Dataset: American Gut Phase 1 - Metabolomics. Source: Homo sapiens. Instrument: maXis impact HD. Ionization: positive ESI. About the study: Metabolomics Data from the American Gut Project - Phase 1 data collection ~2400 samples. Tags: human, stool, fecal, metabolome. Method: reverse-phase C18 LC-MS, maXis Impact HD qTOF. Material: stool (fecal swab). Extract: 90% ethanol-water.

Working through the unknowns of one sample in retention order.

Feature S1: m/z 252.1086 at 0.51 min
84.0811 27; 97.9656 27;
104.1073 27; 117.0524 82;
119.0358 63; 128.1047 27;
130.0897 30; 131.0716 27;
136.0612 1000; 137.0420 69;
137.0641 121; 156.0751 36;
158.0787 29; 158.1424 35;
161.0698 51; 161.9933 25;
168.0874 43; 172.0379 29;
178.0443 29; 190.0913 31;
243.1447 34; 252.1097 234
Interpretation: Tentatively Deoxyadenosine, Nc1ncnc2c1ncn2C1CC(O)C(CO)O1 (C10H13N5O3, [M+H]+).
Structure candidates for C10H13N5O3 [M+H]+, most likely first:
- Deoxyadenosine, Nc1ncnc2c1ncn2C1CC(O)C(CO)O1 (0.57)
- 5'-deoxyadenosine, CC1OC(n2cnc3c(N)ncnc32)C(O)C1O (0.04)
- cordycepin, Nc1ncnc2c1ncn2C1OC(CO)CC1O (0.04)
- not listed (0.35)
Peak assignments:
- m/z 136.0612 C5H6N5+ (C5H8O3 lost)
- m/z 161.0698 C9H9N2O+ (CH5N3O2 lost)
- m/z 168.0874 C6H10N5O+ (C4H4O2 lost)
- m/z 252.1097 C10H14N5O3+ (precursor)

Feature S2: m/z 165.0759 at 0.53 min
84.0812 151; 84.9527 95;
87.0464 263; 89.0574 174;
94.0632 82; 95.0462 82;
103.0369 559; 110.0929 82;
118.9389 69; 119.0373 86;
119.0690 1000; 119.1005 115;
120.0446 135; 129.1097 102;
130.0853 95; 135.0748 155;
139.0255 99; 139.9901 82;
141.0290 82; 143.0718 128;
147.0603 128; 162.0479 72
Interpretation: Mass differences fit CH2O2 to 119.0690. By mass alone: 119.0690 C5H11O3+.

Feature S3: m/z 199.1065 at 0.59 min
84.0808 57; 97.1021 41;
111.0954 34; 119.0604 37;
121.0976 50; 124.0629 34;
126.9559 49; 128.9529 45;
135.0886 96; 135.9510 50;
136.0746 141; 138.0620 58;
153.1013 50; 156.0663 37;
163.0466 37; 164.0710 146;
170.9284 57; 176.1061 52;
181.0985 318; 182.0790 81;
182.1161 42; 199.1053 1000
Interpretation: Mass differences fit NH3 to 182.0790, CH2O2 to 153.1013. By mass alone: 84.0808 C5H10N+. Commonly read as 84.0808 (lysine or pipecolate immonium), though other structures fit.

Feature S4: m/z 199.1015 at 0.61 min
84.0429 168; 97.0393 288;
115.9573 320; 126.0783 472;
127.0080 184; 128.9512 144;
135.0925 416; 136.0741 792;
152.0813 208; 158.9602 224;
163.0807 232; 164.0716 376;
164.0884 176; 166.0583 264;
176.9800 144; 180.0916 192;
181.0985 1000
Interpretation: Mass differences fit 2 H2O to 163.0807.

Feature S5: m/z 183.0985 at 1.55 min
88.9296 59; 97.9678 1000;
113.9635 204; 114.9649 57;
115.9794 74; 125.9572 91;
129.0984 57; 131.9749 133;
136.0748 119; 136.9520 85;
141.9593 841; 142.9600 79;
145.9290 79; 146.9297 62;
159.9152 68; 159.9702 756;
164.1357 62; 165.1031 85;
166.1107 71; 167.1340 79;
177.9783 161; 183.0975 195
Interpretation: Likely inorganic or metal-containing ion.

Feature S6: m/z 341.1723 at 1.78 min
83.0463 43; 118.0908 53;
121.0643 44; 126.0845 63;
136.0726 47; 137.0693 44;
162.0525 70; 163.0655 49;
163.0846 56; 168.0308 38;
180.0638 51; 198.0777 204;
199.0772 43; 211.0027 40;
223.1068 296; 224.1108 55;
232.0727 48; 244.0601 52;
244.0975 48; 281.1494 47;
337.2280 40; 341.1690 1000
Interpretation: Mass differences fit C2H4O2 to 281.1494. By mass alone: 121.0643 C8H9O+.

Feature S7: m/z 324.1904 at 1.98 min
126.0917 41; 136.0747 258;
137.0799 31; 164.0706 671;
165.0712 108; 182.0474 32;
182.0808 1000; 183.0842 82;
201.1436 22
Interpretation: Ion formula probably C16H26N3O4+.
Peak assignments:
- m/z 126.0917 C7H12NO+ (C9H14N2O3 lost)
- m/z 136.0747 C8H10NO+ (C8H16N2O3 lost)
- m/z 164.0706 C9H10NO2+ (C7H16N2O2 lost)
- m/z 182.0808 C9H12NO3+ (C7H14N2O lost)

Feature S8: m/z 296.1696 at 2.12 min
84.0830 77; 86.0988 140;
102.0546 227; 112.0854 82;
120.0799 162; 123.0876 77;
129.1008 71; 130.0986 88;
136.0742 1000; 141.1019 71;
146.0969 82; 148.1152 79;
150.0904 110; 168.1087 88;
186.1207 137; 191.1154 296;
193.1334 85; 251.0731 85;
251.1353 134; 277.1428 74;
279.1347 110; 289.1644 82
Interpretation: By mass alone: 141.1019 C7H13N2O+, 102.0546 C4H8NO2+.

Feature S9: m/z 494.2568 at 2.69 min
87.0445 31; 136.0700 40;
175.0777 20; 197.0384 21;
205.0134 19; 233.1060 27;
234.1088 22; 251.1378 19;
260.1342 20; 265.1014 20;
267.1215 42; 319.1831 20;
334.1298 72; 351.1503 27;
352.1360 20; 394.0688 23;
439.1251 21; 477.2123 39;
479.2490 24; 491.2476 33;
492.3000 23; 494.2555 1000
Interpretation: Ion formula probably C20H41NNaO11+. Another ion of the same compound would help confirm this.

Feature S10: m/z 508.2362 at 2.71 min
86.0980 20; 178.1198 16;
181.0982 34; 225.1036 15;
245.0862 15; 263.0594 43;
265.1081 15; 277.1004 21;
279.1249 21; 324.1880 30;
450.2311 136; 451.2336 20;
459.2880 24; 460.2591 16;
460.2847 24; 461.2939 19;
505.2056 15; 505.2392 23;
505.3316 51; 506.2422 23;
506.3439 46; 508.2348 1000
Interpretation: No confident match or formula.

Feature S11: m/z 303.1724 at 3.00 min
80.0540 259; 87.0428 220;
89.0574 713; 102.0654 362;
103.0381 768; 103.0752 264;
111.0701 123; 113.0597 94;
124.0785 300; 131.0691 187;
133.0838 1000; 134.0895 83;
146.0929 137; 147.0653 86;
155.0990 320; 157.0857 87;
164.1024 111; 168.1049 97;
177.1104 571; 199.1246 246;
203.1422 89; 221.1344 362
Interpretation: By mass alone: 157.0857 C8H13O3+, 113.0597 C6H9O2+, 103.0752 C5H11O2+, 103.0381 C4H7O3+, 102.0654 C3H8N3O+.

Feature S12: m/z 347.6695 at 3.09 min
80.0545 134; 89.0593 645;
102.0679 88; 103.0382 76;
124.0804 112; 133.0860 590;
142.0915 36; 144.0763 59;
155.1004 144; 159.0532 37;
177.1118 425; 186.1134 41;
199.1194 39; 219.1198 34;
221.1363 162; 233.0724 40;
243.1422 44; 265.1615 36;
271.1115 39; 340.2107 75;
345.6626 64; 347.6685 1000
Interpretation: By mass alone: 144.0763 C5H10N3O2+, 133.0860 C6H13O3+, 103.0382 C4H7O3+, 89.0593 C4H9O2+. Commonly read as 133.0860 (polyethylene glycol unit), 89.0593 (polyethylene glycol unit), though other structures fit.

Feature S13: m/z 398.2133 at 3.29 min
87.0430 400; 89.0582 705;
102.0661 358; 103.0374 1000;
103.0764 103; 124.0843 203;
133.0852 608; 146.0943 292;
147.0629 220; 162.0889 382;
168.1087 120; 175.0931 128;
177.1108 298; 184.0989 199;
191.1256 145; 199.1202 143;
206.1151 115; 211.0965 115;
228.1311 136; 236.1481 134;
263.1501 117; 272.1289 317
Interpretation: Probably not a sample metabolite as such: magnesium adduct ion, MgC16H37NO6Cl+.

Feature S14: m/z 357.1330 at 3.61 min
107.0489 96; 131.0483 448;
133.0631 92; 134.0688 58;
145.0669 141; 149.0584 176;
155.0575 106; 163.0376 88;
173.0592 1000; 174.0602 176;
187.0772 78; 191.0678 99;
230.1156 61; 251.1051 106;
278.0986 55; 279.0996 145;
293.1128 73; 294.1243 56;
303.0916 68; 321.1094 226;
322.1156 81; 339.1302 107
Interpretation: Ion C20H21O6+, likely [M+H]+ of C20H20O6; structure open.
Peak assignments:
- m/z 107.0489 C7H7O+
- m/z 131.0483 C9H7O+
- m/z 149.0584 C9H9O2+
- m/z 163.0376 C9H7O3+ (C11H14O3 lost)
- m/z 173.0592 C11H9O2+ (C9H12O4 lost)
- m/z 251.1051 C17H15O2+ (C3H6O4 lost)
- m/z 279.0996 C18H15O3+ (C2H6O3 lost)
- m/z 321.1094 C20H17O4+ (2 H2O lost)

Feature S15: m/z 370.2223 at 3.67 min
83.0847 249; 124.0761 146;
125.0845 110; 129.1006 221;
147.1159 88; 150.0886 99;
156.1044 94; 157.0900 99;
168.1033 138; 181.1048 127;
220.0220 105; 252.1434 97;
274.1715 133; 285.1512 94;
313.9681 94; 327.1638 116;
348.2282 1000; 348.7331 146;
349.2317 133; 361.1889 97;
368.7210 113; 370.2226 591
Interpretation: By mass alone: 147.1159 C11H15+, 83.0847 C6H11+.

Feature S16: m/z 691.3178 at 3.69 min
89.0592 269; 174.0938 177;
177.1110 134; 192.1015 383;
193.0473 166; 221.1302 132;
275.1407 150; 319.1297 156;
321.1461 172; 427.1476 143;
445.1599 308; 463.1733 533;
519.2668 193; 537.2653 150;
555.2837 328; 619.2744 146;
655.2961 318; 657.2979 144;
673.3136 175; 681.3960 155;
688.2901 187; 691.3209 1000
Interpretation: Mass differences fit 2 H2O to 655.2961. By mass alone: 89.0592 C4H9O2+. Commonly read as 89.0592 (polyethylene glycol unit), though other structures fit.

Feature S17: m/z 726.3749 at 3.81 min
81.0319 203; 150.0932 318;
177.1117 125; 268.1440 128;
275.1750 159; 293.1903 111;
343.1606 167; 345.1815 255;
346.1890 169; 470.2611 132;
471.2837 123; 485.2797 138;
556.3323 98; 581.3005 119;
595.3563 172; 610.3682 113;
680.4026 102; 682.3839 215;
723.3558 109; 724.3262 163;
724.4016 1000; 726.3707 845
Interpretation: Mass differences fit CO2 to 682.3839.

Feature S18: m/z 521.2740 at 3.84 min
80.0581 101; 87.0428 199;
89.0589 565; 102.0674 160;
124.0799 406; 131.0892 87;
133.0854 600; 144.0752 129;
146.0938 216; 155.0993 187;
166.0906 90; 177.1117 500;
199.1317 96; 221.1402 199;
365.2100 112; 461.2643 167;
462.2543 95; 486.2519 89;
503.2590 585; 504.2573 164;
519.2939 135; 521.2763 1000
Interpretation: By mass alone: 133.0854 C6H13O3+, 89.0589 C4H9O2+. Commonly read as 133.0854 (polyethylene glycol unit), 89.0589 (polyethylene glycol unit), though other structures fit.

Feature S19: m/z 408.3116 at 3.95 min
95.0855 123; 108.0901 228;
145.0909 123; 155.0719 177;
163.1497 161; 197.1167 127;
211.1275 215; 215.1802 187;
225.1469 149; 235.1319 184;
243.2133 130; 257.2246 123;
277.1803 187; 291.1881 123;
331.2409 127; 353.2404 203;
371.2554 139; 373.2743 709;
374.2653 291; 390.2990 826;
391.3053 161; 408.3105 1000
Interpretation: Ion formula probably C24H42NO4+.

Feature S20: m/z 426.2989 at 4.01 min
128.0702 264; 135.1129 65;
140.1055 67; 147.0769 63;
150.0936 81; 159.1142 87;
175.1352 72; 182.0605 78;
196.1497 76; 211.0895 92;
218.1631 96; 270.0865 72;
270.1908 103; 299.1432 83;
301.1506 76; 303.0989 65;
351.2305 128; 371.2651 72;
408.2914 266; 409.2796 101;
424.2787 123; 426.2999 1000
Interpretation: Ion formula probably C27H40NO3+. A better scan would help confirm this.

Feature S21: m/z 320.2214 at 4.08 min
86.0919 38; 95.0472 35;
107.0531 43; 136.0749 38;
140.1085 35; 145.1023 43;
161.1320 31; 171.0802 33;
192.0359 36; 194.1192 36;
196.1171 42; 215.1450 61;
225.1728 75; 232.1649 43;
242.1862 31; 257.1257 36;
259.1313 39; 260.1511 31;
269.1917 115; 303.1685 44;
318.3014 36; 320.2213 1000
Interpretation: Ion formula probably C19H30NO3+.

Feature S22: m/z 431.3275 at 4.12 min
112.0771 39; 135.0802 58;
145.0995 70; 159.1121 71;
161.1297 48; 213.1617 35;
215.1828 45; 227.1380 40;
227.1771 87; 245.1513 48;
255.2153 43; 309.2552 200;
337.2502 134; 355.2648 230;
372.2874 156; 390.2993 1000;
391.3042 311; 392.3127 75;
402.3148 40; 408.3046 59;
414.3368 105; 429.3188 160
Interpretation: By mass alone: 159.1121 C7H15N2O2+, 135.0802 C9H11O+.
